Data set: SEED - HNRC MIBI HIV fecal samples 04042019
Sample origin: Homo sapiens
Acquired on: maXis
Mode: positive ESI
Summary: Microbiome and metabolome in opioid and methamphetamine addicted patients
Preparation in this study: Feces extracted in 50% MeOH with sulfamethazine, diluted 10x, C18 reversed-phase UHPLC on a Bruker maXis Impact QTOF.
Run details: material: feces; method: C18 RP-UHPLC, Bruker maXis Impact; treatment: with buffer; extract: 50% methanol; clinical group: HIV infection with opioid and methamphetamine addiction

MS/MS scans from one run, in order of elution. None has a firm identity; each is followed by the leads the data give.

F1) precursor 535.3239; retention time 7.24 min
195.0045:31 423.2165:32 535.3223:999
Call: Tentative composition C28H48NaO8+. This scan alone may not settle the call.

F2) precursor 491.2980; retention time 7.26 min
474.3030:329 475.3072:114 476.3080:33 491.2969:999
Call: Ion formula C26H44NaO7+; adduct and structure open. This scan alone may not settle the call.

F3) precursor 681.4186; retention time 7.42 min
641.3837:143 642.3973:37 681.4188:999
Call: Ion C35H62NaO11+, likely [M+Na]+ of C35H62O11; structure open. This ion alone may not settle the call.
Peak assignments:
  m/z 641.3837 C32H58NaO11+ (C3H4 lost)
  m/z 681.4188 precursor

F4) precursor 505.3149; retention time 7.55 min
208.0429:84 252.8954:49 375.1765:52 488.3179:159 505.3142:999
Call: Tentative composition C27H46NaO7+. This ion alone may not settle the call.

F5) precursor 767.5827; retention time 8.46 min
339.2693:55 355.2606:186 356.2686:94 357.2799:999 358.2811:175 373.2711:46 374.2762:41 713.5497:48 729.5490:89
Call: Tentatively CC(CCC(=O)OC1CCC2(C)C(C1)CC(O)C1C2CCC2(C)C(C(C)CCC(=O)O)CCC12)C1CCC2C3C(O)CC4CC(O)CCC4(C)C3CCC12C or a related isomer (C48H78O7, [M+H]+). Likely class: Steroids and steroid derivatives. This scan alone may not settle the call.
Peak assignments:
  m/z 339.2693 C24H35O+
  m/z 357.2799 C24H37O2+
  m/z 713.5497 C48H73O4+ (3 H2O lost)
Possible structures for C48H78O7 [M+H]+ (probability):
  0.08 CC(CCC(=O)OC1CCC2(C)C(CCC3C2CC(O)C2(C)C(C(C)CCC(=O)O)CCC32)C1)C1CCC2C3CCC4CC(O)CCC4(C)C3CC(O)C12C
  0.08 CC(CCC(=O)OC1CCC2(C)C(C1)CC(O)C1C2CCC2(C)C(C(C)CCC(=O)O)CCC12)C1CCC2C3C(O)CC4CC(O)CCC4(C)C3CCC12C
  0.03 CC(CCC(=O)O)C1CCC2C3C(O)CC4CC(OC(=O)CCC(C)C5CCC6C7CCC8CC(O)CCC8(C)C7CC(O)C56C)CCC4(C)C3CCC12C
  0.81 none of these

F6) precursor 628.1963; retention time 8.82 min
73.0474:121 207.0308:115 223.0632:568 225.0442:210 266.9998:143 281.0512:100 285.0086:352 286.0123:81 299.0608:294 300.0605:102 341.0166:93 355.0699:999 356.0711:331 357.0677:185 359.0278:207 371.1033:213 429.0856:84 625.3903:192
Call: Likely siloxane background ion.

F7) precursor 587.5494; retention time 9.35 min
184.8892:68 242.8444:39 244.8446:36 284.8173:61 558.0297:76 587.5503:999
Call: Ion formula C36H72N2NaO2+; adduct and structure open. This ion alone may not settle the call.

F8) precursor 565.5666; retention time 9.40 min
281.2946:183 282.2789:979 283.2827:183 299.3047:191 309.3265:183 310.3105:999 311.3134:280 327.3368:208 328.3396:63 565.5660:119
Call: Likely N-[2-(hexadecanoylamino)ethyl]octadecanamide, CCCCCCCCCCCCCCCCCC(=O)NCCNC(=O)CCCCCCCCCCCCCCC or a close isomer (C36H72N2O2, [M+H]+). Likely class: Fatty Acyls.
Peak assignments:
  m/z 281.2946 C18H37N2+
  m/z 282.2789 C18H36NO+
  m/z 299.3047 C18H39N2O+
  m/z 309.3265 C20H41N2+
  m/z 310.3105 C20H40NO+
  m/z 327.3368 C20H43N2O+
  m/z 565.5660 precursor
Possible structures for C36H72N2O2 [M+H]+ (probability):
  0.73 N-[2-(hexadecanoylamino)ethyl]octadecanamide, CCCCCCCCCCCCCCCCCC(=O)NCCNC(=O)CCCCCCCCCCCCCCC
  0.27 none of these

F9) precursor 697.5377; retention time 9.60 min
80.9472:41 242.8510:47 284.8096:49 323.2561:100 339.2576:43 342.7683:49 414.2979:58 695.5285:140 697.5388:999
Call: Tentative composition C42H74NaO6+. This ion alone may not settle the call.

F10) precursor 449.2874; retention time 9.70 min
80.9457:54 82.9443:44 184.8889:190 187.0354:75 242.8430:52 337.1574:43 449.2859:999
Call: Tentative composition C24H42NaO6+. This ion alone may not settle the call.

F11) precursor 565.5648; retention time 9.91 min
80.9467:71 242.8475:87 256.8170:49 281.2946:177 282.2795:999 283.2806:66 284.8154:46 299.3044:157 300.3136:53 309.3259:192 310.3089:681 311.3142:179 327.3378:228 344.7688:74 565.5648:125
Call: Likely N-[2-(hexadecanoylamino)ethyl]octadecanamide, CCCCCCCCCCCCCCCCCC(=O)NCCNC(=O)CCCCCCCCCCCCCCC or a close isomer (C36H72N2O2, [M+H]+). Likely class: Fatty Acyls.
Peak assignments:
  m/z 281.2946 C18H37N2+
  m/z 282.2795 C18H36NO+
  m/z 299.3044 C18H39N2O+
  m/z 309.3259 C20H41N2+
  m/z 310.3089 C20H40NO+
  m/z 327.3378 C20H43N2O+
  m/z 565.5648 precursor
Possible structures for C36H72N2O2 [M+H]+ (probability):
  0.73 N-[2-(hexadecanoylamino)ethyl]octadecanamide, CCCCCCCCCCCCCCCCCC(=O)NCCNC(=O)CCCCCCCCCCCCCCC
  0.27 none of these

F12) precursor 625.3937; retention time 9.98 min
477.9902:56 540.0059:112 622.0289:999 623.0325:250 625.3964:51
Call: Tentative composition C32H58NaO10+. This ion alone may not settle the call. Some main peaks are unassigned, so the spectrum may be mixed.

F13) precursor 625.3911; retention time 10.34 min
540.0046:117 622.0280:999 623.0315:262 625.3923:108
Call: Tentative composition C32H58NaO10+. This ion alone may not settle the call. Some main peaks are unassigned, so the spectrum may be mixed.

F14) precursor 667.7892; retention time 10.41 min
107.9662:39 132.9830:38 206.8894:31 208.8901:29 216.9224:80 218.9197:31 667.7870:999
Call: Likely inorganic or metal-containing ion.

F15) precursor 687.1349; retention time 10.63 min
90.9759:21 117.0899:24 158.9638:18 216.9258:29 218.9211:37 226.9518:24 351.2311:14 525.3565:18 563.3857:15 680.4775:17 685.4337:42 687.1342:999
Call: Likely inorganic or metal-containing ion.
